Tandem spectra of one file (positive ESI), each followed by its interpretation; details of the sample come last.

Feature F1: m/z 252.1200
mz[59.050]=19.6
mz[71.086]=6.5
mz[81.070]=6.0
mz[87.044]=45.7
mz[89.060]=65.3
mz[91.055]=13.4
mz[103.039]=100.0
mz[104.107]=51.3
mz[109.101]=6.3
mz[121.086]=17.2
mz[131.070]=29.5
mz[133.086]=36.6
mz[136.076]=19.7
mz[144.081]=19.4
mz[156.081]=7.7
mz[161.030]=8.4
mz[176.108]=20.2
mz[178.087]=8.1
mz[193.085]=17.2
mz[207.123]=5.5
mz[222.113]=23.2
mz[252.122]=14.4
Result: Low-mass fragments fit 133.086 C6H13O3+, 121.086 C5H13O3+, 104.107 C5H14NO+, 103.039 C4H7O3+, 89.060 C4H9O2+, 87.044 C4H7O2+, 71.086 C5H11+, 59.050 C3H7O+. Commonly read as 133.086 (polyethylene glycol unit), 104.107 (choline), 89.060 (polyethylene glycol unit), though other structures fit. Formula: undetermined. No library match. Retention time: 1.3 min.

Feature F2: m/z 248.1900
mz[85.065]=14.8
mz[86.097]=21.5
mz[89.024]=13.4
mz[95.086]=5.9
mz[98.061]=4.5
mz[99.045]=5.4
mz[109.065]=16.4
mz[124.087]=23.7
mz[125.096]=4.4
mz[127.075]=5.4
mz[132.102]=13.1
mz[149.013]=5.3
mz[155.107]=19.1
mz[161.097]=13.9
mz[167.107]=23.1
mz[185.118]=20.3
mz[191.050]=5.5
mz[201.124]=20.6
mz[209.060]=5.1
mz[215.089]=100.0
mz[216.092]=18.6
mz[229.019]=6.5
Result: Low-mass fragments fit 86.097 C5H12N+. Commonly read as 86.097 (leucine or isoleucine immonium), though other structures fit. Formula: undetermined. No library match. Retention time: 0.8 min.

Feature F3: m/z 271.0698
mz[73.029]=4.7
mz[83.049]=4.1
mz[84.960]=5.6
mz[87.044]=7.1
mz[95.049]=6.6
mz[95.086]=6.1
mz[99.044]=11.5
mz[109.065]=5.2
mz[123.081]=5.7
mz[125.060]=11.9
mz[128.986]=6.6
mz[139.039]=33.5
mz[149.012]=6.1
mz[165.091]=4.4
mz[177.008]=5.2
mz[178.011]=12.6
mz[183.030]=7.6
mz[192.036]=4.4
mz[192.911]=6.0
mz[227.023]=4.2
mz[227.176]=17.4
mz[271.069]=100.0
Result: Low-mass fragments fit 139.039 C7H7O3+, 109.065 C7H9O+, 87.044 C4H7O2+, 73.029 C3H5O2+. Formula: undetermined. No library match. Retention time: 1.5 min.

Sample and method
Organism or sample type: Homo sapiens
MS platform: Q Exactive
Run details: extract: ethanol-water (9:1); method: C18 reverse phase, positive ESI, Q Exactive; material: feces; time: day 4
Repository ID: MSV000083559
